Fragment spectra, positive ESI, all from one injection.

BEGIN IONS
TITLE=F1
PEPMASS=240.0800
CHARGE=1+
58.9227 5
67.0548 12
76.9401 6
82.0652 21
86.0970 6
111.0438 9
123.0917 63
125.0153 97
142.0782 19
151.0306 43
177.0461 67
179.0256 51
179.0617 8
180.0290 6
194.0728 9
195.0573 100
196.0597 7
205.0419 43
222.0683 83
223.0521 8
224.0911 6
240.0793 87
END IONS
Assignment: Low-mass fragments fit 123.0917 C7H11N2+, 86.0970 C5H12N+, 82.0652 C5H8N+, 67.0548 C5H7+. Retention 0.6 min.

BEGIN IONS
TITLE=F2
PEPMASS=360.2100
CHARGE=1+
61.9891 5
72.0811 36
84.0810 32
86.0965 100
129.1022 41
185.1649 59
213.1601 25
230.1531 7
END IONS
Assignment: Ranked ion formulas (unconfirmed): C20H30N3OS+, score 0.57. The first would be C20H29N3OS as [M+H]+. Under C20H30N3OS+: peaks explained: 185.1649 C10H21N2O+, 129.1022 C6H13N2O+, 86.0965 C5H12N+, 84.0810 C5H10N+, 72.0811 C4H10N+. Retention 0.6 min.

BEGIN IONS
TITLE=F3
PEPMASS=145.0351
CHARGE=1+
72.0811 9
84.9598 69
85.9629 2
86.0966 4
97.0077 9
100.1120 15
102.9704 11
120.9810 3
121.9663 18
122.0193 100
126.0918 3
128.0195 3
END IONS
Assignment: No confident match or formula. Retention 0.7 min.

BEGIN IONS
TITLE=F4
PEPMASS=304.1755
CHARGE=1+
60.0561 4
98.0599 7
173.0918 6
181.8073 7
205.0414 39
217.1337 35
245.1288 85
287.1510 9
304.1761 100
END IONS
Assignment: Tentatively N=C(N)NCCCC1NC(=O)C(Cc2ccccc2)NC1=O or a related isomer (C15H21N5O2, [M+H]+). This scan alone may not settle the call. Confidence 0.51. Retention 0.8 min.
Peaks: 98.0599: C5H8NO+; 217.1337: C13H17N2O+; 245.1288: C14H17N2O2+; 287.1510: C15H19N4O2+; 304.1761: C15H22N5O2+ (precursor)
Possible structures for C15H21N5O2 [M+H]+ (probability): N=C(N)NCCCC1NC(=O)C(Cc2ccccc2)NC1=O, p=0.51; something else, p=0.49

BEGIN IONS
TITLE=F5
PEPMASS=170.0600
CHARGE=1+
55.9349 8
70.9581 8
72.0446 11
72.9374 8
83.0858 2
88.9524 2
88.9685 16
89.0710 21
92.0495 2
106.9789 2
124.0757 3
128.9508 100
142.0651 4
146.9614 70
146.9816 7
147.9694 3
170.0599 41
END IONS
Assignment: Composition C11H8NO+; not identified further. Much of the strong signal is not assigned to this ion. Retention 0.9 min.

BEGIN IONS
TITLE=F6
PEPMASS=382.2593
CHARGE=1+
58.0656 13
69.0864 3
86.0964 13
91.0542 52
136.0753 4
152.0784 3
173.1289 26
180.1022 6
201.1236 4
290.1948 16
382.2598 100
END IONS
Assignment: Tentative composition C21H36NO5+. This scan alone may not settle the call. Confidence 0.74. Retention 2.2 min.
Peaks: 58.0656: C3H8N+; 86.0964: C5H12N+; 91.0542: C7H7+; 136.0753: C8H10NO+; 180.1022: C10H14NO2+; 382.2598: C21H36NO5+ (precursor)

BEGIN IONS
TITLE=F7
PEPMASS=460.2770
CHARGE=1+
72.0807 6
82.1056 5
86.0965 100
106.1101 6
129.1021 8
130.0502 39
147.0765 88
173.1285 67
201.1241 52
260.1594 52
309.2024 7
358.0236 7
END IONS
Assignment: Ion C20H38N5O7+, likely [M+H]+ of C20H37N5O7; structure open. Confidence 0.84. Retention 2.4 min.
Peaks: 72.0807: C4H10N+; 86.0965: C5H12N+; 129.1021: C6H13N2O+; 130.0502: C5H8NO3+; 147.0765: C5H11N2O3+; 173.1285: C8H17N2O2+; 201.1241: C9H17N2O3+; 309.2024: C13H29N2O6+

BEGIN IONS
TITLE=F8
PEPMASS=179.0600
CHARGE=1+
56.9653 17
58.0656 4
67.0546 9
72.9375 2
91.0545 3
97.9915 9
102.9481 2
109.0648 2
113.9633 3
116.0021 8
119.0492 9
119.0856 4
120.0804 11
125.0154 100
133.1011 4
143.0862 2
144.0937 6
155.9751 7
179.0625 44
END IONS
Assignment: Low-mass fragments fit 67.0546 C5H7+. Retention 2.4 min.

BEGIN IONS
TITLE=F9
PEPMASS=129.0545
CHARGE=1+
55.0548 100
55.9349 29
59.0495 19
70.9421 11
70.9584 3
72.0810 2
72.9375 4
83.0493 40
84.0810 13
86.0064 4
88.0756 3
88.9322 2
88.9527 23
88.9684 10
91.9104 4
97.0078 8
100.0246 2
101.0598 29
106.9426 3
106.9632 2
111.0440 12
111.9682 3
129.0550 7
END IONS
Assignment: Losses from the precursor: H2O to 111.0440, CO to 101.0598, CH2O2 to 83.0493, C2H2O3 to 55.0548. Low-mass fragments fit 111.0440 C6H7O2+, 101.0598 C5H9O2+, 83.0493 C5H7O+, 59.0495 C3H7O+, 55.0548 C4H7+. Retention 2.5 min.

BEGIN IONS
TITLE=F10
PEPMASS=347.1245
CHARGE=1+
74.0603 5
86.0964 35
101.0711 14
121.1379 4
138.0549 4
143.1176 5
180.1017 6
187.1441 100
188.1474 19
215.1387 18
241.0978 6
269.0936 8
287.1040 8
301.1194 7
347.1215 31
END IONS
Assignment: Tentative composition C17H19N2O6+. Retention 2.7 min.

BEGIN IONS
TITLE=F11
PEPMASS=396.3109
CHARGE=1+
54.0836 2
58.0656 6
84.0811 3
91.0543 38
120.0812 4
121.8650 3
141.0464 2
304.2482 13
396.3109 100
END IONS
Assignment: Tentative composition C23H42NO4+. Confidence 0.79. Retention 2.7 min.
Peaks: 58.0656: C3H8N+; 84.0811: C5H10N+; 91.0543: C7H7+; 120.0812: C8H10N+; 304.2482: C16H34NO4+; 396.3109: C23H42NO4+ (precursor)

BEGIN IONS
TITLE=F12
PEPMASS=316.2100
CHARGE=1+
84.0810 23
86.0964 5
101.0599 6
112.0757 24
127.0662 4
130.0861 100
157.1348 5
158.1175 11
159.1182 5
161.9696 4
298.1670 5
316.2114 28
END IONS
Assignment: Ion C16H30NO5+, likely [M+H]+ of C16H29NO5; structure open. Confidence 0.71. Retention 2.8 min.
Peaks: 84.0810: C5H10N+; 86.0964: C5H12N+; 101.0599: C5H9O2+; 112.0757: C6H10NO+; 130.0861: C6H12NO2+; 158.1175: C8H16NO2+; 316.2114: C16H30NO5+ (precursor)

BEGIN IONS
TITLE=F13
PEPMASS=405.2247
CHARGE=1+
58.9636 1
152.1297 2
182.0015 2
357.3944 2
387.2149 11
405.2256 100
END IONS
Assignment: Ion C21H34NaO6+, likely [M+Na]+ of C21H34O6; structure open. Confidence 0.70. Retention 2.8 min.
Peaks: 387.2149: C21H32NaO5+; 405.2256: C21H34NaO6+ (precursor)
Possible structures for C21H34O6 [M+Na]+ (probability): Stemphyloxin I, CCC(CO)C1C(C)(O)C(=O)C2CC(C)(O)CC(C)C2C1(C)C(=O)C=CO, p=0.35; Bicycloalternarene B, CC(=CCCC(C)(O)C1CC2=C(CCC(O)C2=O)O1)CCC(O)C(C)(C)O, p=0.05; Bicycloalternarene A, CC(C)=CCCC(C)(O)C(O)CCC(C)(O)C1CC2=C(CCC(O)C2=O)O1, p=0.04; something else, p=0.56

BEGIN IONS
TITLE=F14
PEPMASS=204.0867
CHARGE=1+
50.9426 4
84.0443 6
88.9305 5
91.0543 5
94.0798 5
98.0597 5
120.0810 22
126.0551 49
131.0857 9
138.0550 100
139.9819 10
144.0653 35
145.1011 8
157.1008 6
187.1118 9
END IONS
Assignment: Likely N-acetylglucosamine, CC(=O)NC1C(O)OC(CO)C(O)C1O or a close isomer (C8H15NO6, [M+H-H2O]+). Confidence 0.73. Retention 3.0 min.
Peaks: 84.0443: C4H6NO+; 91.0543: C7H7+; 98.0597: C5H8NO+; 126.0551: C6H8NO2+; 138.0550: C7H8NO2+; 144.0653: C6H10NO3+
Possible structures for C8H15NO6 [M+H-H2O]+ (probability): N-acetylglucosamine, CC(=O)NC1C(O)OC(CO)C(O)C1O, p=0.42; N-Acetyl-D-Mannosamine, CC(=O)NC(C=O)C(O)C(O)C(O)CO, p=0.05; something else, p=0.53

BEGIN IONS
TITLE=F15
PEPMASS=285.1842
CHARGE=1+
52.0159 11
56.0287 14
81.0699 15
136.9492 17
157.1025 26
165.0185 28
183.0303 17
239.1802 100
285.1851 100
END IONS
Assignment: Tentative composition C19H25O2+. Confidence 0.74. Retention 3.0 min.
Peaks: 81.0699: C6H9+; 239.1802: C18H23+; 285.1851: C19H25O2+ (precursor)

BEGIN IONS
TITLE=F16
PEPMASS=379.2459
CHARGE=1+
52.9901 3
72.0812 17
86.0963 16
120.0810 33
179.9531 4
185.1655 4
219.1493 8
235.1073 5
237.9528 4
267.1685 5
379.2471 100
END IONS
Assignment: Low-mass fragments fit 120.0810 C8H10N+, 86.0963 C5H12N+, 72.0812 C4H10N+. Retention 3.1 min.

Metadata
Organism or sample type: Rattus norvegicus
Acquired on: Q Exactive
Preparation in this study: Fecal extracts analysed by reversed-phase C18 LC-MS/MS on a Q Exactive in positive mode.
Material: feces
Treatment: prebiotic diet
Setting: normal light-dark cycle
Project: ONR Primary - Rat - fecal
